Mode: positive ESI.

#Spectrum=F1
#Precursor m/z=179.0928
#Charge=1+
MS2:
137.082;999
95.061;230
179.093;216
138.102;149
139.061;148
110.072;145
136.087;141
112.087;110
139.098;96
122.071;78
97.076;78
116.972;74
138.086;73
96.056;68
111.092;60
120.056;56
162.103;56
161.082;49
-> Likely formula C8H10N4O ([M+H]+, ion C8H11N4O+). RT = 6.8 min.
Peaks: m/z 95.061 C5H7N2+; m/z 96.056 C4H6N3+; m/z 97.076 C5H9N2+; m/z 110.072 C5H8N3+; m/z 111.092 C6H11N2+; m/z 112.087 C5H10N3+; m/z 120.056 C6H6N3+; m/z 122.071 C6H8N3+; m/z 136.087 C7H10N3+; m/z 137.082 C6H9N4+; m/z 139.061 C5H7N4O+; m/z 161.082 C8H9N4+; m/z 179.093 precursor

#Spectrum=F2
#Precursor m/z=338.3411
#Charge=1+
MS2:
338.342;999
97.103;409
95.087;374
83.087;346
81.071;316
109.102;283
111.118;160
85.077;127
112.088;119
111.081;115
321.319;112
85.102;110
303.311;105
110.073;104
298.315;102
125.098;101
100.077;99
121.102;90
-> Composition C22H44NO+; not identified further. A better scan would help confirm this. RT = 6.7 min

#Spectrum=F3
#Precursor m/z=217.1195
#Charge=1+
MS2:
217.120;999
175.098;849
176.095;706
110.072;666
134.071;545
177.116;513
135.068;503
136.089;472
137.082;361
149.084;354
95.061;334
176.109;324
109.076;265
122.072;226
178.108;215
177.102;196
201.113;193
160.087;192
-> Best ion formula, uncertain: C10H13N6+. The call may need more than this one scan. Some main peaks are unassigned, so the spectrum may be mixed. RT = 6.7 min

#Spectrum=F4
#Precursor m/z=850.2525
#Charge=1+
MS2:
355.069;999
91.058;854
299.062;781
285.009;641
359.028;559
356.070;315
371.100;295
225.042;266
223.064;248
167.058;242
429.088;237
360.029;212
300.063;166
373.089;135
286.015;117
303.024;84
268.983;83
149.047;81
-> Reads as siloxane background ion. RT = 6.8 min

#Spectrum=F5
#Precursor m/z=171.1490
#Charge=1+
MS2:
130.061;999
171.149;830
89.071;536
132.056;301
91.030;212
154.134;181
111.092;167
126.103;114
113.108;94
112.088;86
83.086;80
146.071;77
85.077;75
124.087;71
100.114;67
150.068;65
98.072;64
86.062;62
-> Best ion formula, uncertain: C9H19N2O+. The call may need more than this one scan. RT = 6.7 min

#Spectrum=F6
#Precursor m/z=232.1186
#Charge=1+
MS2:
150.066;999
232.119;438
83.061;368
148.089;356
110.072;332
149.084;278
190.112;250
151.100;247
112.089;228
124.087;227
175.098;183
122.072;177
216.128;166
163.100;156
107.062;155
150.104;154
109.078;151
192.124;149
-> Best ion formula, uncertain: C11H14N5O+. The call may need more than this one scan. RT = 6.8 min.
Peaks: m/z 83.061 C4H7N2+; m/z 110.072 C5H8N3+; m/z 122.072 C6H8N3+; m/z 124.087 C6H10N3+; m/z 149.084 C9H11NO+•; m/z 150.066 C7H8N3O+; m/z 151.100 C9H13NO+•; m/z 175.098 C9H11N4+; m/z 232.119 precursor

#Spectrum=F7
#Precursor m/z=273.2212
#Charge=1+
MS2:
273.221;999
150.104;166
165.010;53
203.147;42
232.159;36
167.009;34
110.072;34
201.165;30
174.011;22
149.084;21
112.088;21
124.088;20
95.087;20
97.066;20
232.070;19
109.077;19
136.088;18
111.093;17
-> Best ion formula, uncertain: C19H29O+. The call may need more than this one scan. RT = 6.7 min.
Peaks: m/z 95.087 C7H11+; m/z 97.066 C6H9O+; m/z 136.088 C9H12O+•; m/z 150.104 C10H14O+•; m/z 201.165 C15H21+; m/z 273.221 precursor

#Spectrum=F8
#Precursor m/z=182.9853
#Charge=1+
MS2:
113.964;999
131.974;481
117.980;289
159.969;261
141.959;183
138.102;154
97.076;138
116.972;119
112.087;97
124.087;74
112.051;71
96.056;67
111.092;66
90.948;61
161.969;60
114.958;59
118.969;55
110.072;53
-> Reads as inorganic or metal-containing ion. RT = 6.8 min

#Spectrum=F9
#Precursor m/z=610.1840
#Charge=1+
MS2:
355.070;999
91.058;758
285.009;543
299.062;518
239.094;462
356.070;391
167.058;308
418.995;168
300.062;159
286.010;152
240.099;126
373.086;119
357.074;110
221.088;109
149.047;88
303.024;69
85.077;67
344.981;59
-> Reads as siloxane background ion. RT = 6.7 min

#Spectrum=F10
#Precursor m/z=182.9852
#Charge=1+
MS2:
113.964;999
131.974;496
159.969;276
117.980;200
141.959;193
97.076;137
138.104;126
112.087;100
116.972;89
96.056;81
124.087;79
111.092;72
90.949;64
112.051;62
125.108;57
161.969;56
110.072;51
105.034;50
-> Reads as inorganic or metal-containing ion. RT = 6.7 min

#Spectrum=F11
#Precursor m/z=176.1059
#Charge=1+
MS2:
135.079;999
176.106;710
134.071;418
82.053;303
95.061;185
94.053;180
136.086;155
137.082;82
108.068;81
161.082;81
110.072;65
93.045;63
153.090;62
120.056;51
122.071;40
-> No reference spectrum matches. No confident formula. Fragments with one fitting formula: 134.071 C7H8N3+, 120.056 C6H6N3+, 110.072 C5H8N3+. RT = 6.8 min

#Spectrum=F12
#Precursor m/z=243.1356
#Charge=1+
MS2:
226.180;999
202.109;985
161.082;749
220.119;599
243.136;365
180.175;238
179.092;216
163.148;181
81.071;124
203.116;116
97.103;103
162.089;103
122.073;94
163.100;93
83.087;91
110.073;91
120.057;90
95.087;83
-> Composition C12H15N6+; not identified further. Another ion of the same compound would help confirm this. RT = 6.7 min

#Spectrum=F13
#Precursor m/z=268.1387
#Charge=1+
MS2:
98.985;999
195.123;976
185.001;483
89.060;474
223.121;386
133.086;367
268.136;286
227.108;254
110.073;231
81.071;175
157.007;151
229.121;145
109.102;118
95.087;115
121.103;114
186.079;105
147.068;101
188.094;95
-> Best ion formula, uncertain: C10H22NO7+. The call may need more than this one scan. RT = 6.7 min

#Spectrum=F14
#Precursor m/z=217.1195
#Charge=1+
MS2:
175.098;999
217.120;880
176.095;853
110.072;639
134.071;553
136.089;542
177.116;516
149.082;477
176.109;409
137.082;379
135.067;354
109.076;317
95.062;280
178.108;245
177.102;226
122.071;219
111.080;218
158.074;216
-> Best ion formula, uncertain: C10H13N6+. The call may need more than this one scan. RT = 6.8 min

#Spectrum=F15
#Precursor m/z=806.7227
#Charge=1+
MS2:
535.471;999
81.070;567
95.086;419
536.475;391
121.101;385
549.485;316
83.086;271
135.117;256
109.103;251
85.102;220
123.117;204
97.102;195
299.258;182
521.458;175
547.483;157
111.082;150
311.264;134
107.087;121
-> Composition C50H96NO6+; not identified further. Likely class: Glycerolipids. RT = 6.8 min.
Peaks: m/z 81.070 C6H9+; m/z 83.086 C6H11+; m/z 85.102 C6H13+; m/z 95.086 C7H11+; m/z 97.102 C7H13+; m/z 121.101 C9H13+; m/z 123.117 C9H15+; m/z 135.117 C10H15+; m/z 299.258 C18H35O3+; m/z 521.458 C33H61O4+

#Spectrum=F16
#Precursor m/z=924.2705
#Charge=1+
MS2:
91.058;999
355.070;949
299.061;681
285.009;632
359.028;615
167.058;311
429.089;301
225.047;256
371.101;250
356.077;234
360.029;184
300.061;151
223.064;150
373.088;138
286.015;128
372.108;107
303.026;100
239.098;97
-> Reads as siloxane background ion. RT = 6.7 min

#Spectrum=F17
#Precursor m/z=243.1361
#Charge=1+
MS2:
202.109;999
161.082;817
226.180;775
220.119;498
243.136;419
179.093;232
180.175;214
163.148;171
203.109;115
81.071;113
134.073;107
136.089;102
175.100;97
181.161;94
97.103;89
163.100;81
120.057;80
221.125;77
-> Composition C12H15N6+; not identified further. Another ion of the same compound would help confirm this. RT = 6.8 min

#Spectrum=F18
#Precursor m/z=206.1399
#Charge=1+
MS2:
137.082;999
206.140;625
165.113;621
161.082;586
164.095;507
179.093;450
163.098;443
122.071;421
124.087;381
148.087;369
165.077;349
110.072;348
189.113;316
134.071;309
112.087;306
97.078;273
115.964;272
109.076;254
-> Best ion formula, uncertain: C10H16N5+. RT = 6.8 min.
Peaks: m/z 109.076 C6H9N2+; m/z 110.072 C5H8N3+; m/z 112.087 C5H10N3+; m/z 122.071 C6H8N3+; m/z 124.087 C6H10N3+; m/z 134.071 C7H8N3+; m/z 137.082 C6H9N4+; m/z 148.087 C8H10N3+; m/z 161.082 C8H9N4+; m/z 163.098 C8H11N4+; m/z 165.113 C8H13N4+; m/z 189.113 C10H13N4+; m/z 206.140 precursor

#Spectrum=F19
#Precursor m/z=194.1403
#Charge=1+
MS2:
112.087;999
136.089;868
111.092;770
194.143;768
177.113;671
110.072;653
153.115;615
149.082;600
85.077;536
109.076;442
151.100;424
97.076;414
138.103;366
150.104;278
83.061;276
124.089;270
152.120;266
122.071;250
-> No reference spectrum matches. No confident formula. Neutral losses: NH3 to 177.113, C2H7N to 149.082. Fragments with one fitting formula: 138.103 C7H12N3+, 122.071 C6H8N3+, 112.087 C5H10N3+, 111.092 C6H11N2+, 110.072 C5H8N3+, 109.076 C6H9N2+, 97.076 C5H9N2+, 85.077 C4H9N2+, 83.061 C4H7N2+. RT = 6.7 min

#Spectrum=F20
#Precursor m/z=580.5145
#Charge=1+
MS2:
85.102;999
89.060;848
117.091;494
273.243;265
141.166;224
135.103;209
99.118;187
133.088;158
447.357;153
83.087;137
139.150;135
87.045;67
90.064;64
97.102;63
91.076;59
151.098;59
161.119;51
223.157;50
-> Likely formula C32H66O7 ([M+NH4]+, ion C32H70NO7+). RT = 6.7 min.
Candidates for C32H66O7 [M+NH4]+, with the chance of each: CCCCCCCCCCOCCOCCOCCOCCOCCOCCOCCCCCCCCCC, p=0.30; CCCCCCCCCCCCCCCCCCOCCOCCOCCOCCOCCOCCOCC, p=0.23; something else, p=0.47
Peaks: m/z 83.087 C6H11+; m/z 85.102 C6H13+; m/z 87.045 C4H7O2+; m/z 91.076 C4H11O2+; m/z 97.102 C7H13+; m/z 117.091 C6H13O2+; m/z 151.098 C6H15O4+; m/z 161.119 C8H17O3+; m/z 273.243 C16H33O3+

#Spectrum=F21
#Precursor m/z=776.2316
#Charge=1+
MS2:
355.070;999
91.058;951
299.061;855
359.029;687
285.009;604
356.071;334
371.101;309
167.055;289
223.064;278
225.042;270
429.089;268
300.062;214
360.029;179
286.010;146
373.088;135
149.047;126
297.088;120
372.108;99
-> Reads as siloxane background ion. RT = 6.7 min

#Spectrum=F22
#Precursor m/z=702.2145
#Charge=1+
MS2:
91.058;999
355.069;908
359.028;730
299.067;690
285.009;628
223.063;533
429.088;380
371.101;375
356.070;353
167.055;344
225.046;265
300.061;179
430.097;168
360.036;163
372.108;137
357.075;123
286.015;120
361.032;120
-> Reads as siloxane background ion. RT = 6.7 min

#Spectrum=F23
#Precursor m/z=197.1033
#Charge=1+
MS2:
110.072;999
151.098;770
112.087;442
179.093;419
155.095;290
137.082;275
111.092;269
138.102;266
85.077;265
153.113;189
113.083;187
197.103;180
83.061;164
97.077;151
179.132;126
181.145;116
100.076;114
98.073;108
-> Likely formula C8H12N4O2 ([M+H]+, ion C8H13N4O2+). RT = 6.7 min.
Candidates for C8H12N4O2 [M+H]+, with the chance of each: 2-acetamido-3-(1H-imidazol-5-yl)propanamide, CC(=O)NC(Cc1cnc[nH]1)C(N)=O, p=0.09; N-acetyl-2-amino-3-(1H-imidazol-5-yl)propanamide, CC(=O)NC(=O)C(N)Cc1cnc[nH]1, p=0.06; CC(=N)NC(Cc1cnc[nH]1)C(=O)O (in silico), p=0.03; something else, p=0.82
Peaks: m/z 83.061 C4H7N2+; m/z 85.077 C4H9N2+; m/z 100.076 C5H10NO+; m/z 110.072 C5H8N3+; m/z 111.092 C6H11N2+; m/z 112.087 C5H10N3+; m/z 113.083 C4H9N4+; m/z 137.082 C6H9N4+; m/z 138.102 C7H12N3+; m/z 151.098 C7H11N4+; m/z 153.113 C7H13N4+; m/z 179.093 C8H11N4O+; m/z 197.103 precursor

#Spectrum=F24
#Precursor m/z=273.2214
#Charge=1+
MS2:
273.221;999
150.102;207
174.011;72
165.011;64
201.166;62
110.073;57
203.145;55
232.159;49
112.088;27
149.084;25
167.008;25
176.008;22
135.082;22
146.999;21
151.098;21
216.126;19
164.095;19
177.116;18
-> Best ion formula, uncertain: C19H29O+. The call may need more than this one scan. RT = 6.8 min

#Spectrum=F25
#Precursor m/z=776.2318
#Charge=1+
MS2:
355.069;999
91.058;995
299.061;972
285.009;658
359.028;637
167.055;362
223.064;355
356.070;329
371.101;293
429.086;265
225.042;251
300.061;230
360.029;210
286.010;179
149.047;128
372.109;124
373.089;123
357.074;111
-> Reads as siloxane background ion. RT = 6.8 min

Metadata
Acquired on: Q Exactive
Study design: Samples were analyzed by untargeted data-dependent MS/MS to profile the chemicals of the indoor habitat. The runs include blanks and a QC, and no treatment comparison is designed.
Run type: blank
Dataset: MS Human Habitat Group 4
Accession: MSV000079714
